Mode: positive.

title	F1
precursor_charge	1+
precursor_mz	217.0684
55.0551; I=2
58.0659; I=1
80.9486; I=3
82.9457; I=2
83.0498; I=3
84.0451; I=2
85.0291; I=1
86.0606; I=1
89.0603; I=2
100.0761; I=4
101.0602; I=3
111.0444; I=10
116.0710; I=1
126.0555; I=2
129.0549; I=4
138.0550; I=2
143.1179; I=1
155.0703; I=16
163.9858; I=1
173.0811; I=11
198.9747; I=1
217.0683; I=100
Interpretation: Tentative composition C7H14NaO6+. The call may need more than this one scan. RT 66 s.

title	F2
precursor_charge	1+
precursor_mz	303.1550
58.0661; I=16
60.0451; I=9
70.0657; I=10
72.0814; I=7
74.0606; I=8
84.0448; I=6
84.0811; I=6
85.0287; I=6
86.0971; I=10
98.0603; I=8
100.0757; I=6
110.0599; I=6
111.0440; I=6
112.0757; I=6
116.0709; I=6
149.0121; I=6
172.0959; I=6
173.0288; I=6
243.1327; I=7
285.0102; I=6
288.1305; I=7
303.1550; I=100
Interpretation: Tentative composition C13H23N2O6+. This scan alone may not settle the call. RT 77 s.
Fragment ions: 58.0661 C3H8N+; 60.0451 C2H6NO+; 70.0657 C4H8N+; 72.0814 C4H10N+; 74.0606 C3H8NO+; 84.0448 C4H6NO+; 84.0811 C5H10N+; 85.0287 C4H5O2+; 86.0971 C5H12N+; 98.0603 C5H8NO+; 100.0757 C5H10NO+; 110.0599 C6H8NO+ loss of C7H15NO5; 111.0440 C6H7O2+ loss of C7H16N2O4; 112.0757 C6H10NO+ loss of C7H13NO5; 116.0709 C5H10NO2+ loss of C8H13NO4; 303.1550 C13H23N2O6+ precursor

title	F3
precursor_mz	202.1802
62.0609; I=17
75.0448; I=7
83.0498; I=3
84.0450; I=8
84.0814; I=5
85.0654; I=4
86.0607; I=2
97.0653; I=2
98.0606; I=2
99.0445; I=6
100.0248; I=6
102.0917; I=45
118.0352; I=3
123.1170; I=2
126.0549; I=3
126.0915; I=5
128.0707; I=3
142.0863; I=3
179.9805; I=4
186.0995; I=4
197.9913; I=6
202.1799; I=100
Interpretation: By mass alone: 85.0654 C5H9O+, 84.0814 C5H10N+, 75.0448 C3H7O2+, 62.0609 C2H8NO+. Ranked ion formulas (unconfirmed): C11H24NO2+ (score 0.13, explains 62%). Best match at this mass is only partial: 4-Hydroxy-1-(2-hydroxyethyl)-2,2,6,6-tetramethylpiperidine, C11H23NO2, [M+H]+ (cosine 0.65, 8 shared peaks). RT 70 s.

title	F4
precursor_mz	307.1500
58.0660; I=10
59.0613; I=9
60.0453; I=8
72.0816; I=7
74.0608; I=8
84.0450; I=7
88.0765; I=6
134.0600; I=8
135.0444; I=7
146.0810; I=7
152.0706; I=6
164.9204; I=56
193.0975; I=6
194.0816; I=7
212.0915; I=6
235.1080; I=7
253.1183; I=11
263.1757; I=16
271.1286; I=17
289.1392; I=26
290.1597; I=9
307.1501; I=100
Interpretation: C12H23N2O7+; most likely C12H22N2O7 as [M+H]+. No structure assigned. RT 66 s.

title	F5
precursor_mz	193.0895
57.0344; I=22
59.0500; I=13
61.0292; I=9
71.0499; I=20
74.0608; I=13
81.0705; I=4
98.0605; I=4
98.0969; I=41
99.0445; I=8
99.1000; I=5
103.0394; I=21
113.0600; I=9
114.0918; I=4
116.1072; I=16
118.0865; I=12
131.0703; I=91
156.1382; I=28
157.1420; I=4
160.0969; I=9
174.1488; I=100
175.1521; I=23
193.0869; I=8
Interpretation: C8H17O3S+; most likely C8H17O3S as [M]+. No structure assigned. RT 68 s.

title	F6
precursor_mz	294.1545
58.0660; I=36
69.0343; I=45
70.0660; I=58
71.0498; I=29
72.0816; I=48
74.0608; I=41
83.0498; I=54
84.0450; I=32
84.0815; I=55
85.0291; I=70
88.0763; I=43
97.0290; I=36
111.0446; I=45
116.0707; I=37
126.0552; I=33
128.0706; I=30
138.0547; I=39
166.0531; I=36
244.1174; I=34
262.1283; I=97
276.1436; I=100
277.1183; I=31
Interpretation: C12H24NO7+; most likely C12H23NO7 as [M+H]+. No structure assigned. RT 76 s.
Fragment ions: 58.0660 C3H8N+; 69.0343 C4H5O+; 70.0660 C4H8N+; 71.0498 C4H7O+; 72.0816 C4H10N+; 74.0608 C3H8NO+; 83.0498 C5H7O+; 84.0450 C4H6NO+; 84.0815 C5H10N+; 85.0291 C4H5O2+; 88.0763 C4H10NO+; 97.0290 C5H5O2+ loss of C7H19NO5; 111.0446 C6H7O2+ loss of C6H17NO5; 116.0707 C5H10NO2+ loss of C7H14O5; 126.0552 C6H8NO2+ loss of C6H16O5; 128.0706 C6H10NO2+ loss of C6H14O5

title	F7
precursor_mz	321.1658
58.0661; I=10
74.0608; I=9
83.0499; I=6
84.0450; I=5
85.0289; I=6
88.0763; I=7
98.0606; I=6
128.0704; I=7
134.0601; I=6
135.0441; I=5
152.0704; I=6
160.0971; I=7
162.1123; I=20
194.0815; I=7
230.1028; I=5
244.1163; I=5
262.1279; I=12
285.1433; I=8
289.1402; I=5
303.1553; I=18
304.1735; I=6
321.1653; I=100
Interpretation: Mass differences fit H2O to 303.1553, CH4O to 289.1402, C3H9NO2 to 230.1028. By mass alone: 88.0763 C4H10NO+, 85.0289 C4H5O2+, 84.0450 C4H6NO+, 83.0499 C5H7O+, 74.0608 C3H8NO+, 58.0661 C3H8N+. Often a marker: 84.0450 (glutamate or glutamine fragment); isomers are possible. No formula scored well. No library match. RT 68 s.

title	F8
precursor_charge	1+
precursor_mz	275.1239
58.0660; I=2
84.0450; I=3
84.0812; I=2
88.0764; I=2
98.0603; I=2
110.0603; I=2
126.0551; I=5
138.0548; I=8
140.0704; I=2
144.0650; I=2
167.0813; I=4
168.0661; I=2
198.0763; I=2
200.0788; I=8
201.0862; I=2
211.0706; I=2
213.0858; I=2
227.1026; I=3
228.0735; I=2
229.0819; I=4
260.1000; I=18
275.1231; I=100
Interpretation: Mass differences fit C2H6O to 229.0819. By mass alone: 88.0764 C4H10NO+, 84.0812 C5H10N+, 84.0450 C4H6NO+, 58.0660 C3H8N+. No formula scored well. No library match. RT 77 s.

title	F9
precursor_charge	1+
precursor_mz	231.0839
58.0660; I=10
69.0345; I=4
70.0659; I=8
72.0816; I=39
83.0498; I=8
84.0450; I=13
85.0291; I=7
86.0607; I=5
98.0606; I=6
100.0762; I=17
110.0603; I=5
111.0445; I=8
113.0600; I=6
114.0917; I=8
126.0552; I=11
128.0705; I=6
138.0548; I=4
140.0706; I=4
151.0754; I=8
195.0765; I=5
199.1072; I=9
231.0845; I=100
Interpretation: By mass alone: 84.0450 C4H6NO+, 69.0345 C4H5O+. Often a marker: 84.0450 (glutamate or glutamine fragment); isomers are possible. No formula scored well. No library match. RT 70 s.

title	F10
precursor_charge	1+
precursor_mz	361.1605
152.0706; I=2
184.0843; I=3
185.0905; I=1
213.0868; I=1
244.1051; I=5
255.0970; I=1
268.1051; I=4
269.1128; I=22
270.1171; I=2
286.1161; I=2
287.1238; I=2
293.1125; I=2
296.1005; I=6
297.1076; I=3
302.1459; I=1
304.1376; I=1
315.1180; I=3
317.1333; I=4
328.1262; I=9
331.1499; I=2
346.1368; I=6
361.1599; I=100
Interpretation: Mass differences fit C2H6O to 315.1180. Ranked ion formulas (unconfirmed): C19H25N2O3S+ (score 0.14, explains 88%). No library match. RT 71 s.

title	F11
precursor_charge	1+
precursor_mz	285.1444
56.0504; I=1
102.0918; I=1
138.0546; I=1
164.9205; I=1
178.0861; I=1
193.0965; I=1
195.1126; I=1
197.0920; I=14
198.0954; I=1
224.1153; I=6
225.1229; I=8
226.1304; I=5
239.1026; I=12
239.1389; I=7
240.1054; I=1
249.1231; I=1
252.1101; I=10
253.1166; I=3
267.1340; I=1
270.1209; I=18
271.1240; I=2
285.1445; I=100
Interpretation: Mass differences fit CH2O2 to 239.1389, C2H6O to 239.1026, C2H4O2 to 225.1229. By mass alone: 56.0504 C3H6N+. No formula scored well. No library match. RT 69 s.

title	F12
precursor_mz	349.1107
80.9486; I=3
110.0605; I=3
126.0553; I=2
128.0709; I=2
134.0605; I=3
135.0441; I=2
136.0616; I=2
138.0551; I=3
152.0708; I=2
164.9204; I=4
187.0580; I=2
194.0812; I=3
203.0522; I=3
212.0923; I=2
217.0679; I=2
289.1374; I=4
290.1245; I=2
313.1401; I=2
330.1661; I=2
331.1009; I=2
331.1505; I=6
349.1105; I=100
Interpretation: Mass differences fit H2O to 331.1009, C5H8O4 to 217.0679, C6H10O4 to 203.0522, C6H10O5 to 187.0580. No formula scored well. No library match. RT 66 s.

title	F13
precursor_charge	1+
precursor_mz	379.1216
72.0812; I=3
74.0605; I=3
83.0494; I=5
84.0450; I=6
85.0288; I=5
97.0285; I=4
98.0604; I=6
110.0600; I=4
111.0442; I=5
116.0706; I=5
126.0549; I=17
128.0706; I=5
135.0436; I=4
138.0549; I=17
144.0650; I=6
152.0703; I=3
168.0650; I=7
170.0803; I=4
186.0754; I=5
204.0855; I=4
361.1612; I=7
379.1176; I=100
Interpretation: By mass alone: 116.0706 C5H10NO2+, 85.0288 C4H5O2+, 84.0450 C4H6NO+, 74.0605 C3H8NO+, 72.0812 C4H10N+. Often a marker: 84.0450 (glutamate or glutamine fragment); isomers are possible. No formula scored well. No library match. RT 76 s.

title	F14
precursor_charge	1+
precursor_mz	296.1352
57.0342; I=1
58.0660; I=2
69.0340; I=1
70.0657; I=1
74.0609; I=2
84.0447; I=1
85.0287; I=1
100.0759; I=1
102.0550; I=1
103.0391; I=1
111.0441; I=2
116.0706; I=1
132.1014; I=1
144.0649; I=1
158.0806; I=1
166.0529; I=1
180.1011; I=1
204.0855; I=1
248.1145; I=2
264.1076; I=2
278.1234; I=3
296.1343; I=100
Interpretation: C11H22NO8+; most likely C11H21NO8 as [M+H]+. No structure assigned. This scan alone may not settle the call. RT 71 s.
Fragment ions: 57.0342 C3H5O+; 58.0660 C3H8N+; 69.0340 C4H5O+; 70.0657 C4H8N+; 74.0609 C3H8NO+; 84.0447 C4H6NO+; 85.0287 C4H5O2+; 100.0759 C5H10NO+ loss of C6H12O7; 102.0550 C4H8NO2+ loss of C7H14O6; 103.0391 C4H7O3+ loss of C7H15NO5; 111.0441 C6H7O2+ loss of C5H15NO6; 116.0706 C5H10NO2+ loss of C6H12O6; 248.1145 C10H18NO6+ loss of CH4O2; 296.1343 C11H22NO8+ precursor

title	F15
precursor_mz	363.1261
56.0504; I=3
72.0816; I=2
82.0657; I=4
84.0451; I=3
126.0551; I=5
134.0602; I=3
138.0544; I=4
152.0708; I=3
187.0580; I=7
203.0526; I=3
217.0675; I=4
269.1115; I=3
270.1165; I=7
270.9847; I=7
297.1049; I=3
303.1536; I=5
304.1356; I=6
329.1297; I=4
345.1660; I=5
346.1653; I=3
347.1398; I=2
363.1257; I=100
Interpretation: Mass differences fit C6H10O4 to 217.0675. By mass alone: 84.0451 C4H6NO+, 82.0657 C5H8N+, 72.0816 C4H10N+, 56.0504 C3H6N+. Often a marker: 84.0451 (glutamate or glutamine fragment); isomers are possible. No formula scored well. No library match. RT 69 s.

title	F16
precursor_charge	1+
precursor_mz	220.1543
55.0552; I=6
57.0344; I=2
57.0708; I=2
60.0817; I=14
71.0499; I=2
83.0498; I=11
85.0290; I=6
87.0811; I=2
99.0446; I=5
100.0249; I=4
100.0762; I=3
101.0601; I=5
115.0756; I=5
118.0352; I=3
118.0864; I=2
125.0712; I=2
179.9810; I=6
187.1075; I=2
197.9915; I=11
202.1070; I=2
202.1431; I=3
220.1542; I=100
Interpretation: Tentative composition C10H22NO4+. RT 66 s.
Fragment ions: 55.0552 C4H7+ loss of C6H15NO4; 57.0344 C3H5O+ loss of C7H17NO3; 57.0708 C4H9+ loss of C6H13NO4; 60.0817 C3H10N+ loss of C7H12O4; 71.0499 C4H7O+ loss of C6H15NO3; 83.0498 C5H7O+ loss of C5H15NO3; 85.0290 C4H5O2+ loss of C6H17NO2; 87.0811 C5H11O+ loss of C5H11NO3; 99.0446 C5H7O2+ loss of C5H15NO2; 100.0762 C5H10NO+ loss of C5H12O3; 101.0601 C5H9O2+ loss of C5H13NO2; 115.0756 C6H11O2+ loss of C4H11NO2; 118.0864 C5H12NO2+ loss of C5H10O2; 220.1542 C10H22NO4+ precursor

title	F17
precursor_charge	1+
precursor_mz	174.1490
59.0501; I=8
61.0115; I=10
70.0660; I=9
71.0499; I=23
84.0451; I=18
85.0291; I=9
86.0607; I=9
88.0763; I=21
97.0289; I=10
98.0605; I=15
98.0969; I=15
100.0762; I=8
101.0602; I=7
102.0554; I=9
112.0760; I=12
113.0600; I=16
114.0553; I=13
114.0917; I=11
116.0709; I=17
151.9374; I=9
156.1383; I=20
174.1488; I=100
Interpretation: Tentative composition C9H20NO2+. This scan alone may not settle the call. RT 69 s.
Fragment ions: 59.0501 C3H7O+ loss of C6H13NO; 70.0660 C4H8N+ loss of C5H12O2; 71.0499 C4H7O+ loss of C5H13NO; 84.0451 C4H6NO+ loss of C5H14O; 85.0291 C4H5O2+ loss of C5H15N; 86.0607 C4H8NO+ loss of C5H12O; 88.0763 C4H10NO+ loss of C5H10O; 98.0969 C6H12N+ loss of C3H8O2; 100.0762 C5H10NO+ loss of C4H10O; 101.0602 C5H9O2+ loss of C4H11N; 102.0554 C4H8NO2+ loss of C5H12; 112.0760 C6H10NO+ loss of C3H10O; 114.0917 C6H12NO+ loss of C3H8O; 116.0709 C5H10NO2+ loss of C4H10; 156.1383 C9H18NO+ loss of H2O; 174.1488 C9H20NO2+ precursor

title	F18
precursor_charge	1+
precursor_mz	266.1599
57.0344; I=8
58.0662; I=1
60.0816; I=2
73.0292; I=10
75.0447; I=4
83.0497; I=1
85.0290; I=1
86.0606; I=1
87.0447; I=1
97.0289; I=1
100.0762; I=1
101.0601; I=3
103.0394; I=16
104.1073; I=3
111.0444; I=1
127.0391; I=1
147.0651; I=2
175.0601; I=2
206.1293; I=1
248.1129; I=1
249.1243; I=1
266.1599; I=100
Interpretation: Tentative composition C11H24NO6+. This scan alone may not settle the call. RT 74 s.
Fragment ions: 57.0344 C3H5O+; 58.0662 C3H8N+; 60.0816 C3H10N+; 73.0292 C3H5O2+ loss of C8H19NO4; 75.0447 C3H7O2+ loss of C8H17NO4; 83.0497 C5H7O+ loss of C6H17NO5; 85.0290 C4H5O2+ loss of C7H19NO4; 86.0606 C4H8NO+ loss of C7H16O5; 87.0447 C4H7O2+ loss of C7H17NO4; 97.0289 C5H5O2+ loss of C6H19NO4; 100.0762 C5H10NO+ loss of C6H14O5; 101.0601 C5H9O2+ loss of C6H15NO4; 103.0394 C4H7O3+ loss of C7H17NO3; 104.1073 C5H14NO+ loss of C6H10O5; 111.0444 C6H7O2+ loss of C5H17NO4; 127.0391 C6H7O3+ loss of C5H17NO3; 147.0651 C6H11O4+ loss of C5H13NO2; 266.1599 C11H24NO6+ precursor
Chance of each structure for C11H24NO6 [M]+: C[N+](C)(C)CCOC1OC(CO)C(O)C(O)C1O 0.12; something else 0.88

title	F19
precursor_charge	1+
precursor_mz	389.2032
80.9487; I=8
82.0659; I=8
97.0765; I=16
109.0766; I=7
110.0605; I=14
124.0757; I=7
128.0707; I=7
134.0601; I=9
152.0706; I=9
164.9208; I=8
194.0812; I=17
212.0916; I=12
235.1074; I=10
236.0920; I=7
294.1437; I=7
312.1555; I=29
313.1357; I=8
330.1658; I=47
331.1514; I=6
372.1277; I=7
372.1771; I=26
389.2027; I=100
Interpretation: Mass differences fit NH3 to 372.1771. By mass alone: 109.0766 C6H9N2+, 97.0765 C5H9N2+, 82.0659 C5H8N+. Ranked ion formulas (unconfirmed): C14H30N4NaO7+ (score 0.18, explains 84%). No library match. RT 67 s.

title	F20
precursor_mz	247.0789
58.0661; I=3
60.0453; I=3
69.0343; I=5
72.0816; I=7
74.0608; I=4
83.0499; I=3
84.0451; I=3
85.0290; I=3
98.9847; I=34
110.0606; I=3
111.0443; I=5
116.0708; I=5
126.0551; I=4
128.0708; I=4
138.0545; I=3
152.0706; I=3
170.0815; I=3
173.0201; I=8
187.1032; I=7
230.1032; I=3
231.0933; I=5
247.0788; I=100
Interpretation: By mass alone: 116.0708 C5H10NO2+, 85.0290 C4H5O2+, 84.0451 C4H6NO+, 83.0499 C5H7O+, 69.0343 C4H5O+. No formula scored well. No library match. RT 68 s.

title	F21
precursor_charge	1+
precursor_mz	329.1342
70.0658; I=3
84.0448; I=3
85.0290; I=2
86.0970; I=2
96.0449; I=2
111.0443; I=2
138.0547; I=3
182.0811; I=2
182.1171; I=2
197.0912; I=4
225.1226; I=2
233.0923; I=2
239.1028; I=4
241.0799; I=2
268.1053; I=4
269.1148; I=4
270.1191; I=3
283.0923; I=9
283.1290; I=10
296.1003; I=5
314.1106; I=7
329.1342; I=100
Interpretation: Mass differences fit CH2O2 to 283.1290, C2H6O to 283.0923, C5H8O4 to 197.0912. By mass alone: 86.0970 C5H12N+, 85.0290 C4H5O2+, 84.0448 C4H6NO+, 70.0658 C4H8N+. Often a marker: 86.0970 (leucine or isoleucine immonium), 84.0448 (glutamate or glutamine fragment), 70.0658 (proline immonium); isomers are possible. No formula scored well. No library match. RT 82 s.

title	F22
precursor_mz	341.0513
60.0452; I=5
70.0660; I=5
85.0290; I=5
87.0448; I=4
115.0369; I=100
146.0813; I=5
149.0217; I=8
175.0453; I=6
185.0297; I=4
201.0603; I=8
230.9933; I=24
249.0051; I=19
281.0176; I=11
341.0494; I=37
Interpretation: Tentatively O=S(=O)(O)CC1OC(OCC(O)CO)C(O)C(O)C1O or a related isomer (C9H18O10S, [M+Na]+). This scan alone may not settle the call. RT 74 s.
Fragment ions: 85.0290 C4H5O2+; 87.0448 C4H7O2+; 115.0369 C3H8NaO3+; 185.0297 C4H9O8+ loss of C5H9NaO2S; 249.0051 C6H10NaO7S+ loss of C3H8O3; 341.0494 C9H18NaO10S+ precursor
Chance of each structure for C9H18O10S [M+Na]+: O=S(=O)(O)CC1OC(OCC(O)CO)C(O)C(O)C1O 0.53; O=S(=O)(O)CC1OC(OC(CO)CO)C(O)C(O)C1O 0.09; something else 0.38

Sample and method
Listed for the study as a whole: Synechococcus, environmental samples
Mass spectrometer: Q Exactive
Method: Pos mode, MS2
Dataset: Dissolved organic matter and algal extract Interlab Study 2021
